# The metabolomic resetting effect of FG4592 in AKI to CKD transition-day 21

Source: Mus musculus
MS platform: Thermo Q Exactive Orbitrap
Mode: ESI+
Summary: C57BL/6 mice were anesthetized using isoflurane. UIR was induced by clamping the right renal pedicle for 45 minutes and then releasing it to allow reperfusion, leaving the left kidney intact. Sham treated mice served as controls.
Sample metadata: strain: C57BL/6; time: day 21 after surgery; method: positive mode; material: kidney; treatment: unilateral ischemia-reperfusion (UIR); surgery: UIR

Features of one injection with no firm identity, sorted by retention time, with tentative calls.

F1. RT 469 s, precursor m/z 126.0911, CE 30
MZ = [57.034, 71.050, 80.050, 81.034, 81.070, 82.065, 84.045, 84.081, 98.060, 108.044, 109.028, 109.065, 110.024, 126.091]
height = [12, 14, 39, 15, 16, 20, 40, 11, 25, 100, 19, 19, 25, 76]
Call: Likely formula C7H11NO ([M+H]+, ion C7H12NO+). The spectrum may be mixed.
Peak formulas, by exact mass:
  57.034 C3H5O+
  71.050 C4H7O+
  80.050 C5H6N+
  81.034 C5H5O+
  81.070 C6H9+
  82.065 C5H8N+
  84.045 C4H6NO+
  84.081 C5H10N+
  98.060 C5H8NO+
  109.065 C7H9O+
  126.091 C7H12NO+ (precursor)

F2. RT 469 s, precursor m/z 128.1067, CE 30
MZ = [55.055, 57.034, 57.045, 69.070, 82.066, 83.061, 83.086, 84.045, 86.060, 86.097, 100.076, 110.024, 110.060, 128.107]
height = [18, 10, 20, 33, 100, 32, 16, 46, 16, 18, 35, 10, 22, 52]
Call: Likely formula C7H13NO ([M+H]+, ion C7H14NO+). The spectrum may be mixed.
Peak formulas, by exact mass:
  55.055 C4H7+
  57.034 C3H5O+
  69.070 C5H9+
  82.066 C5H8N+
  83.086 C6H11+
  84.045 C4H6NO+
  86.060 C4H8NO+
  86.097 C5H12N+
  100.076 C5H10NO+
  128.107 C7H14NO+ (precursor)

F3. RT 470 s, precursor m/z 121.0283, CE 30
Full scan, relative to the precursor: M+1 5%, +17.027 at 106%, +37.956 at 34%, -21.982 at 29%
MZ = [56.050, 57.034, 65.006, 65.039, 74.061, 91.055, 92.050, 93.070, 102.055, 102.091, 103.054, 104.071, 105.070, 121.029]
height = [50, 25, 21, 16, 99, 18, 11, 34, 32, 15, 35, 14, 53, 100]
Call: Ion formula probably C7H5O2+. The call may need more than this one scan.

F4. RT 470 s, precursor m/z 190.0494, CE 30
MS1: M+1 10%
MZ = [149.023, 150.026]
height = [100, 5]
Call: Ion formula probably C10H8NO3+.
Peak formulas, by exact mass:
  149.023 C8H5O3+

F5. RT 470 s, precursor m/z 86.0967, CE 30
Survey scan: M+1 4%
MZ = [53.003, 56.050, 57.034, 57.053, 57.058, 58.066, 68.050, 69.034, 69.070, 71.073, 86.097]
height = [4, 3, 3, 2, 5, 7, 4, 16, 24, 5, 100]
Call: Likely formula C5H11N ([M+H]+, ion C5H12N+).
Chance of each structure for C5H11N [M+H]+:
  pentan-2-imine, CCCC(C)=N 0.07
  Piperidine, C1CCNCC1 0.07
  not listed 0.86
Peak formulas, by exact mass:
  56.050 C3H6N+
  58.066 C3H8N+
  69.070 C5H9+
  86.097 C5H12N+ (precursor)

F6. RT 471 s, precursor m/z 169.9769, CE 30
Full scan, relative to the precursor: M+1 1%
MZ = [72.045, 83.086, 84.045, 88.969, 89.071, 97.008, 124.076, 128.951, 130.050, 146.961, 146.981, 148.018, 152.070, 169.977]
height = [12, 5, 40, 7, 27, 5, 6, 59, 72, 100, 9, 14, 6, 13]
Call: Likely iron adduct ion: FeC4H6N2O2+.

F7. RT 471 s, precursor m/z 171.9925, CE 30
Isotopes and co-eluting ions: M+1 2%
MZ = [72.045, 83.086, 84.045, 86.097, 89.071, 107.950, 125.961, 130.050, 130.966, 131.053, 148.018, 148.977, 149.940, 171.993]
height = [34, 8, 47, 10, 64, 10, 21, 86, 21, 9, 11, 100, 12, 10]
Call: No formula scored well. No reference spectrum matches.

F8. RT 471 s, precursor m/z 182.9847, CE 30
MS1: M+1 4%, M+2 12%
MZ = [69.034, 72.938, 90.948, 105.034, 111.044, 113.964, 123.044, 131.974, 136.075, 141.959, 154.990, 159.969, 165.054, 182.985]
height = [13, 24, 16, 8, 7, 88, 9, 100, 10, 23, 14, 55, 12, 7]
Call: Losses from the precursor: CO to 154.990. No formula scored well. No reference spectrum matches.

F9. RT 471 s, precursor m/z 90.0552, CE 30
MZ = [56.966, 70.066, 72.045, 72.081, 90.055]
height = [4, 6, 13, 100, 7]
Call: The ion is C3H8NO2+. Some main peaks are unassigned, so the spectrum may be mixed. The spectrum may be mixed.

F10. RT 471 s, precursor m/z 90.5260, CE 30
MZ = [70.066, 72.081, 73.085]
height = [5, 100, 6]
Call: No formula scored well. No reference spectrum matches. The spectrum may be mixed.

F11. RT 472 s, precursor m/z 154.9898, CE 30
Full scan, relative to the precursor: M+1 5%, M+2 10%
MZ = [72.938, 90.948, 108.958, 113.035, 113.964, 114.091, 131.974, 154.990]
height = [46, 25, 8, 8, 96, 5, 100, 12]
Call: Likely inorganic or metal-containing ion.

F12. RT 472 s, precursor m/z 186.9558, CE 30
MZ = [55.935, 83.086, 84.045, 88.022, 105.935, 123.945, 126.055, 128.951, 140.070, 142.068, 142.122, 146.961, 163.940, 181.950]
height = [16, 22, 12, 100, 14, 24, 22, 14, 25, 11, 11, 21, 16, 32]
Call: Likely iron adduct ion: FeC4H5NO4+. The spectrum may be mixed.

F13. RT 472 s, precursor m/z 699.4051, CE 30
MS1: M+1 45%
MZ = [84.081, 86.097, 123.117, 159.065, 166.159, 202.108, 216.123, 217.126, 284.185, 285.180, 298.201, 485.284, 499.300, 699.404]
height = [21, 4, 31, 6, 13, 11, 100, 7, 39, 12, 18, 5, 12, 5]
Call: Fragments with one fitting formula: 123.117 C9H15+, 84.081 C5H10N+. No formula scored well. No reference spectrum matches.

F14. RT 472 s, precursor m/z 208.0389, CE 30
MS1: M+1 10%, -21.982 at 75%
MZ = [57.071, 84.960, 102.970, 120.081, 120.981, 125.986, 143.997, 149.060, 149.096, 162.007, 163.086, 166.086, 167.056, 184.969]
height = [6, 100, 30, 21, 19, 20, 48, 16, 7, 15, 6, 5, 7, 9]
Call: Likely calcium adduct ion: CaC7H10N3O2+.

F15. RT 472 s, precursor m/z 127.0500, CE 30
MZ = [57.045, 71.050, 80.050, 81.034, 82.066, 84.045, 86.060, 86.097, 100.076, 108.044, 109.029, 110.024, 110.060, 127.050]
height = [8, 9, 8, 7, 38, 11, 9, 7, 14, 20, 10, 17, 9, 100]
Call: Likely formula C5H6N2O2 ([M+H]+, ion C5H7N2O2+). The spectrum may be mixed.

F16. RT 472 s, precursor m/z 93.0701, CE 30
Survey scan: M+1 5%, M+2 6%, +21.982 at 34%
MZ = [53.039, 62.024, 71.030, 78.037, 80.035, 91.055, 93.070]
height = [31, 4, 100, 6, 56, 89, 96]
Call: Ion formula probably C7H9+. May be an in-source fragment.

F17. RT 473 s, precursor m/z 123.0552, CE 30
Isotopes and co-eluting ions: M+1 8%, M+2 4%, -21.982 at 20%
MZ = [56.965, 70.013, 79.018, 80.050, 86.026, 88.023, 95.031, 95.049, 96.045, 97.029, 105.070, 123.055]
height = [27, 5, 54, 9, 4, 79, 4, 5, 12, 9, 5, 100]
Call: Likely formula C6H6N2O ([M+H]+, ion C6H7N2O+).

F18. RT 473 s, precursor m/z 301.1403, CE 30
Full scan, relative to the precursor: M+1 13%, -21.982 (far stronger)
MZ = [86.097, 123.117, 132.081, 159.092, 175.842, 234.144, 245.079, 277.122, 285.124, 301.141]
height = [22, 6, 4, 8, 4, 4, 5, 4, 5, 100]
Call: Losses from the precursor: C4H8 to 245.079. Fragments with one fitting formula: 132.081 C9H10N+, 123.117 C9H15+, 86.097 C5H12N+. No formula scored well. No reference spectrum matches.

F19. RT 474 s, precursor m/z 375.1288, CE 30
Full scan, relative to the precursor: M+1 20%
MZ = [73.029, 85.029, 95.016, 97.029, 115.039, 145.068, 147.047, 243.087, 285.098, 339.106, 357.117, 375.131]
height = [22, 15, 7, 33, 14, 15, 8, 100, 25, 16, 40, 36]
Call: Likely formula C17H18N4O6 ([M+H]+, ion C17H19N4O6+). Likely class: Pteridines and derivatives.
Chance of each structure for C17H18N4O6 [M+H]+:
  Vitamin B2 aldehyde, Cc1cc2nc3c(=O)[nH]c(=O)nc-3n(CC(O)C(O)C(O)C=O)c2cc1C 0.23
  Cc1cc2nc3c(=O)[nH]c(=O)nc-3n(CC3OC(O)C(O)C3O)c2cc1C 0.13
  not listed 0.64
Peak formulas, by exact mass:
  73.029 C3H5O2+
  85.029 C4H5O2+
  97.029 C5H5O2+
  115.039 C5H7O3+
  243.087 C11H15O6+
  285.098 C14H13N4O3+
  375.131 C17H19N4O6+ (precursor)

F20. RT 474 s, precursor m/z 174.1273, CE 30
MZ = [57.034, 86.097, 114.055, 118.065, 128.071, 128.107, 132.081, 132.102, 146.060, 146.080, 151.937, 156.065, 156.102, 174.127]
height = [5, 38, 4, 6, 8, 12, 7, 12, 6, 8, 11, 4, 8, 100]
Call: Ion formula probably C12H16N+. The spectrum may be mixed.

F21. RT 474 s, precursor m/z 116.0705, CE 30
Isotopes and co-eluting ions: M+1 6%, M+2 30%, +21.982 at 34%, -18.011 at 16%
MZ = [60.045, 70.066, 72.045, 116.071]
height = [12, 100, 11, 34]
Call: [M+H]+ of C5H9NO2, probably Proline, O=C(O)C1CCCN1.
Chance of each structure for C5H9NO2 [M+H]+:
  Proline, O=C(O)C1CCCN1 0.80
  not listed 0.20
Peak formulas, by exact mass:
  60.045 C2H6NO+
  70.066 C4H8N+ pyrrolinium (proline/pyrrolidine immonium)
  72.045 C3H6NO+
  116.071 C5H10NO2+ (precursor)

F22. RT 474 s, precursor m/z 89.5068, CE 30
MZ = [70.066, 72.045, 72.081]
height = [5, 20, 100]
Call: No formula scored well. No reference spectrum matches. The spectrum may be mixed.

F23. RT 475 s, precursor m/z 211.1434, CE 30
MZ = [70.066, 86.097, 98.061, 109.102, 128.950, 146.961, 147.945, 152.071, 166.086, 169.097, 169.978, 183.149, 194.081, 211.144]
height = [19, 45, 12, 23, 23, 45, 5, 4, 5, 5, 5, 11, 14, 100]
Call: Likely formula C11H18N2O2 ([M+H]+, ion C11H19N2O2+). Likely class: Carboxylic acids and derivatives. The spectrum may be mixed.
Chance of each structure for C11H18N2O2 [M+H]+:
  Cyclo(proline-leucine), CC(C)CC1NC(=O)C2CCCN2C1=O 0.10
  not listed 0.90
Peak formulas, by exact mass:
  70.066 C4H8N+
  86.097 C5H12N+
  98.061 C5H8NO+
  109.102 C8H13+
  152.071 C8H10NO2+
  166.086 C9H12NO2+
  169.097 C8H13N2O2+
  183.149 C10H19N2O+
  211.144 C11H19N2O2+ (precursor)

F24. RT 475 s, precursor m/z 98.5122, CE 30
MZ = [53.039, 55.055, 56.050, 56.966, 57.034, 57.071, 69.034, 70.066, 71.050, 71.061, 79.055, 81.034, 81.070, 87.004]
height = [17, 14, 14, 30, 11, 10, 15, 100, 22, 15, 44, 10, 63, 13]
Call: No formula scored well. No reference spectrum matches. The spectrum may be mixed.

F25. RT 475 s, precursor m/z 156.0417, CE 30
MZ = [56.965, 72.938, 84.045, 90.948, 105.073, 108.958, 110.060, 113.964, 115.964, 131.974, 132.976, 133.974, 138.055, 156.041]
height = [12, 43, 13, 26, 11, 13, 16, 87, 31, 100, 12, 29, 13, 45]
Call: Ion formula probably C8H7NNaO+. This ion alone may not settle the call. Some main peaks are unassigned, so the spectrum may be mixed. The spectrum may be mixed.

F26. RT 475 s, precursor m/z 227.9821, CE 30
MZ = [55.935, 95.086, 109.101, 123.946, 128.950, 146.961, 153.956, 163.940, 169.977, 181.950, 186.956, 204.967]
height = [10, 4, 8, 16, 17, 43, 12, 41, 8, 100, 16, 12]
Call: Likely inorganic or metal-containing ion.

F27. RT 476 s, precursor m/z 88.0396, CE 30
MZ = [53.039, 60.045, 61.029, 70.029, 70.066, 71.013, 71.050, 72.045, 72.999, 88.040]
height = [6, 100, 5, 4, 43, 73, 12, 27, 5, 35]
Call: Likely formula C3H5NO2 ([M+H]+, ion C3H6NO2+). The spectrum may be mixed.
Chance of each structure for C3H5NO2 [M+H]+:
  Dehydroalanine, C=C(N)C(=O)O 0.13
  2-Oxazolidinone, O=C1NCCO1 0.13
  Pyruvamide, CC(=O)C(N)=O 0.12
  2-iminiopropanoate, CC(=N)C(=O)O 0.06
  3-hydroxy-3-methylaziridin-2-one, CC1(O)NC1=O 0.03
  not listed 0.53
Peak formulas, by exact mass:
  60.045 C2H6NO+
  61.029 C2H5O2+
  70.029 C3H4NO+
  71.013 C3H3O2+
  88.040 C3H6NO2+ (precursor)

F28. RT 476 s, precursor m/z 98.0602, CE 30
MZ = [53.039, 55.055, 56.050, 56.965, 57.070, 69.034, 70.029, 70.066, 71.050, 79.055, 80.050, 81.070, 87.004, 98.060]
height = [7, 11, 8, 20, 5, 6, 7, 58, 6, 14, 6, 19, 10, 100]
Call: Ion formula probably C5H8NO+. The spectrum may be mixed.
Peak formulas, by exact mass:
  53.039 C4H5+
  55.055 C4H7+
  56.050 C3H6N+
  69.034 C4H5O+
  70.029 C3H4NO+
  70.066 C4H8N+
  71.050 C4H7O+
  80.050 C5H6N+
  98.060 C5H8NO+ (precursor)

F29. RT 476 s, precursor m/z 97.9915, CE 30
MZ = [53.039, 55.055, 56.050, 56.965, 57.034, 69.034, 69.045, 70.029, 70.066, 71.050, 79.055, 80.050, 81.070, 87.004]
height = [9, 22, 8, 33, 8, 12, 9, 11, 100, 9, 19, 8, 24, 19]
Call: No formula scored well. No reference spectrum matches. The spectrum may be mixed.
